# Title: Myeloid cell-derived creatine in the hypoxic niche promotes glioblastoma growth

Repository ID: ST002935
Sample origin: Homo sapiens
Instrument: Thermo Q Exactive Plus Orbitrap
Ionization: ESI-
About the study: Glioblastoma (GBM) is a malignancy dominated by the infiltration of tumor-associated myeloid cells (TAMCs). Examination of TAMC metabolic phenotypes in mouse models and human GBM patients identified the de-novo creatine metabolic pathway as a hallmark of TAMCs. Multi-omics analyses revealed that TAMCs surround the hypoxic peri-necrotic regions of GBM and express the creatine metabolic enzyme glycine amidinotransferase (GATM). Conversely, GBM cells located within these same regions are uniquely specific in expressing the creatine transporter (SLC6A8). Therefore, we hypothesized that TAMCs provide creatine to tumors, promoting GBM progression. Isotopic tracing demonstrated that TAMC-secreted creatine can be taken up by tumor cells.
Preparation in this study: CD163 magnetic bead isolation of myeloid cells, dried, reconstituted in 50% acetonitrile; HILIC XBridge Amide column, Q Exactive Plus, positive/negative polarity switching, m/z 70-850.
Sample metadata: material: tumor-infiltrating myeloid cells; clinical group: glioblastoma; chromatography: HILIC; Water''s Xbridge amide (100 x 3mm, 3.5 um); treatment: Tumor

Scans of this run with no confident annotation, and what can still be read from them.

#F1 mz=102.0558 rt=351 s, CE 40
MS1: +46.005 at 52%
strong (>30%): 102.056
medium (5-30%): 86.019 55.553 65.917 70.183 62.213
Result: Tentative composition C4H8NO2-. A better scan would help confirm this.

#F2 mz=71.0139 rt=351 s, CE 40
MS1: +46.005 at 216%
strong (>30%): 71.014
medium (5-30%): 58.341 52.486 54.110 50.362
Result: Composition C3H3O2-; not identified further. Possibly formed in the source.

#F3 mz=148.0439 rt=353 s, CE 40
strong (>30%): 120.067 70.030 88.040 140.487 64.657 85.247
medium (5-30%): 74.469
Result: Composition C5H10NO2S-; not identified further. Some main peaks are unassigned, so the spectrum may be mixed.

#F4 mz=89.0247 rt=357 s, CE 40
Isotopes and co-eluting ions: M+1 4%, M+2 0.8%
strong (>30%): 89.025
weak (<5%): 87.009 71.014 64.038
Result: Tentative composition C3H5O3-.

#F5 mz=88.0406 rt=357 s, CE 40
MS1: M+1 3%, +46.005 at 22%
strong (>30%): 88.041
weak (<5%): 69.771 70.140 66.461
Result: Tentative composition C3H6NO2-. Possibly formed in the source.

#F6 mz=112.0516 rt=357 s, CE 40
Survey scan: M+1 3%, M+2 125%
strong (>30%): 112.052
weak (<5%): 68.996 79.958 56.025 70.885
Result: Tentative composition C4H6N3O-. A better scan would help confirm this.

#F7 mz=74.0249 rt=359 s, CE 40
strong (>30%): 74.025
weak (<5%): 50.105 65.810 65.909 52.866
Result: Tentative composition C2H4NO2-. Possibly formed in the source.

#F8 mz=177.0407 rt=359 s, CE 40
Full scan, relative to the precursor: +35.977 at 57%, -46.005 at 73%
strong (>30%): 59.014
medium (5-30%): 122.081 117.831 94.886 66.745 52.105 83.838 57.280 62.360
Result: Tentative composition C6H9O6-. Confidence 0.75.
Assigned peaks: 59.014 C2H3O2- loss of C4H6O4

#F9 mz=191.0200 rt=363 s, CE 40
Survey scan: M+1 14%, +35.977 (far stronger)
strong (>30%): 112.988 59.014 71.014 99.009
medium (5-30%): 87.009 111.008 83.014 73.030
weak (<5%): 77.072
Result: Likely formula C6H8O7 ([M-H]-, ion C6H7O7-). Confidence 0.86.
Ranked candidates for C6H8O7 [M-H]-: O=C1OC(C(O)CO)C(O)=C1OO: 0.07; 5-[(1S)-1,2-dihydroxyethyl]-3,3-dihydroxyoxolane-2,4-dione, O=C1OC(C(O)CO)C(=O)C1(O)O: 0.07; dehydroascorbate (bicyclic form), O=C1OC2C(O)COC2(O)C1(O)O: 0.05; 5-[(1S)-1,2-dihydroxyethyl]-3,4,5-trihydroxyfuran-2-one, O=C1OC(O)(C(O)CO)C(O)=C1O: 0.04; O=C1OC(C(O)CO)C(O)(O)C1=O (in silico): 0.03; other: 0.74
Assigned peaks: 59.014 C2H3O2- loss of C4H4O5; 71.014 C3H3O2- loss of C3H4O5; 73.030 C3H5O2- loss of C3H2O5; 83.014 C4H3O2- loss of C2H4O5; 87.009 C3H3O3- loss of C3H4O4; 99.009 C4H3O3- loss of C2H4O4; 111.008 C5H3O3- loss of CH4O4; 112.988 C4HO4- loss of C2H6O3

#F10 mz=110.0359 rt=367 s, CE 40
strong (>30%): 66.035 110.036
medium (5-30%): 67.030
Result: Likely formula C4H5N3O ([M-H]-, ion C4H4N3O-). The spectrum may be mixed.

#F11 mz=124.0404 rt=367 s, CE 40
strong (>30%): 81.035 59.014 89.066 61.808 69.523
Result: Composition C6H6NO2-; not identified further. Confidence 0.96.
Ranked candidates for C6H7NO2 [M-H]-: 4-Aminocatechol, Nc1ccc(O)c(O)c1: 0.17; other: 0.83
Assigned peaks: 59.014 C2H3O2- loss of C4H3N; 81.035 C5H5O- loss of HNCO

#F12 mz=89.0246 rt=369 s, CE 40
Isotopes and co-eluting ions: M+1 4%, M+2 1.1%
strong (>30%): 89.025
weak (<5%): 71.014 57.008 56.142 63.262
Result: Composition C3H5O3-; not identified further. A better scan would help confirm this.

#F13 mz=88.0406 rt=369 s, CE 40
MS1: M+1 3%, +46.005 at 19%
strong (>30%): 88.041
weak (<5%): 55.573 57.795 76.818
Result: Tentative composition C3H6NO2-. Possibly formed in the source.

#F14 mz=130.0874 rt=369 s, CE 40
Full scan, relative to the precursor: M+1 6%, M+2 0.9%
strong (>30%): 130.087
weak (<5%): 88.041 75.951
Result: Composition C6H12NO2-; not identified further. A better scan would help confirm this. Confidence 0.96.
Assigned peaks: 88.041 C3H6NO2- loss of C3H6; 130.087 precursor

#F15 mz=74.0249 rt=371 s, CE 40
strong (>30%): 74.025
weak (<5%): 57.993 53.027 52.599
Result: Composition C2H4NO2-; not identified further. Possibly formed in the source.

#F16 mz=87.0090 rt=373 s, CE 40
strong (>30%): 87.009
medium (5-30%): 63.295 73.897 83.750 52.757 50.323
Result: Tentative composition C3H3O3-. A better scan would help confirm this.

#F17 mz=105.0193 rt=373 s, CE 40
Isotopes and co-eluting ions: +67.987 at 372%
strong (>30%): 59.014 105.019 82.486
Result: Composition C3H5O4-; not identified further. A better scan would help confirm this. Confidence 0.98.
Assigned peaks: 59.014 C2H3O2- loss of CH2O2; 105.019 precursor

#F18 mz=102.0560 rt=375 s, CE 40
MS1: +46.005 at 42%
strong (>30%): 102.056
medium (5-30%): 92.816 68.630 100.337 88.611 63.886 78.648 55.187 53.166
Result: Composition C4H8NO2-; not identified further. A better scan would help confirm this.

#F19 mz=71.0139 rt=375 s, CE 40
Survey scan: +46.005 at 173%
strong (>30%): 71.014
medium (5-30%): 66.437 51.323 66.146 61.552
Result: Composition C3H3O2-; not identified further. A better scan would help confirm this.

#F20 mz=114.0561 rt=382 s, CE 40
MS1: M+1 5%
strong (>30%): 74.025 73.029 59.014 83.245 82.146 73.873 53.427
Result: Likely formula C5H9NO2 ([M-H]-, ion C5H8NO2-). Confidence 0.76.
Ranked candidates for C5H9NO2 [M-H]-: prop-2-enyl N-hydroxyethanimidate, C=CCOC(C)=NO: 0.06; 2-(prop-1-en-2-ylamino)acetic acid, C=C(C)NCC(=O)O: 0.04; other: 0.90
Assigned peaks: 59.014 C2H3O2- loss of C3H5N; 73.029 C3H5O2- loss of C2H3N; 74.025 C2H4NO2- loss of C3H4

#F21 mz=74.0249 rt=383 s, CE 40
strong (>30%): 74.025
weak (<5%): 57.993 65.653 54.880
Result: Composition C2H4NO2-; not identified further. Possibly formed in the source.

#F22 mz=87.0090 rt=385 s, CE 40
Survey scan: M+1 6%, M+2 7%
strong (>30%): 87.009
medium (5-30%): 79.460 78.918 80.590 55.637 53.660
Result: Tentative composition C3H3O3-. A better scan would help confirm this. Some main peaks are unassigned, so the spectrum may be mixed.

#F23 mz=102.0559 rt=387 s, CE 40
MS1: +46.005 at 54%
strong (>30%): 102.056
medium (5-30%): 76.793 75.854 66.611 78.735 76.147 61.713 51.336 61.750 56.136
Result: Composition C4H8NO2-; not identified further. A better scan would help confirm this.

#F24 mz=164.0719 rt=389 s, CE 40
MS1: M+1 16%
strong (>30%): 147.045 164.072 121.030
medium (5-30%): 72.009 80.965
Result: [M-H]- of C9H11NO2; probably Phenylalanine, NC(Cc1ccccc1)C(=O)O or a near isomer. Confidence 0.88.
Ranked candidates for C9H11NO2 [M-H]-: Phenylalanine, NC(Cc1ccccc1)C(=O)O: 0.47; other: 0.53
Assigned peaks: 72.009 C2H2NO2- loss of C7H8; 121.030 C7H5O2- loss of C2H5N; 147.045 C9H7O2- loss of NH3; 164.072 precursor

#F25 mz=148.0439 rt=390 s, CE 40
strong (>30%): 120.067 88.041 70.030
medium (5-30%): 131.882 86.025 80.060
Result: Composition C5H10NO2S-; not identified further.

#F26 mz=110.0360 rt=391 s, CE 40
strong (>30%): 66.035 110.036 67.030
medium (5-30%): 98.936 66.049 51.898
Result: Likely formula C4H5N3O ([M-H]-, ion C4H4N3O-). The spectrum may be mixed.

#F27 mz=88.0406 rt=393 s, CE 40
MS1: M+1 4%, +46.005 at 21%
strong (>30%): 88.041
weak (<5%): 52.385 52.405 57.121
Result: Tentative composition C3H6NO2-. Possibly formed in the source.

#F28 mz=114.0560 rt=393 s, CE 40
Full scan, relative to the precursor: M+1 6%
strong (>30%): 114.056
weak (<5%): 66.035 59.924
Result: Likely formula C5H9NO2 ([M-H]-, ion C5H8NO2-). A better scan would help confirm this. Confidence 0.84.
Ranked candidates for C5H9NO2 [M-H]-: N-Methyldiacetamide, CC(=O)N(C)C(C)=O: 0.12; 2-(prop-1-en-2-ylamino)acetic acid, C=C(C)NCC(=O)O: 0.08; N-hydroxy-N-prop-1-en-2-ylacetamide, C=C(C)N(O)C(C)=O: 0.03; N-(2-oxopropyl)acetamide, CC(=O)CNC(C)=O: 0.03; other: 0.74
Assigned peaks: 66.035 C4H4N- loss of CH4O2; 114.056 precursor

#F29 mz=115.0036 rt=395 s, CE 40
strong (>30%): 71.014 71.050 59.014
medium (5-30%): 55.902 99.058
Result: Tentatively Fumaric acid, O=C(O)C=CC(=O)O or a related isomer (C4H4O4, [M-H]-). Confidence 0.65. The spectrum may be mixed.
Ranked candidates for C4H4O4 [M-H]-: Fumaric acid, O=C(O)C=CC(=O)O: 0.33; other: 0.67
Assigned peaks: 59.014 C2H3O2- loss of C2O2; 71.014 C3H3O2- loss of CO2
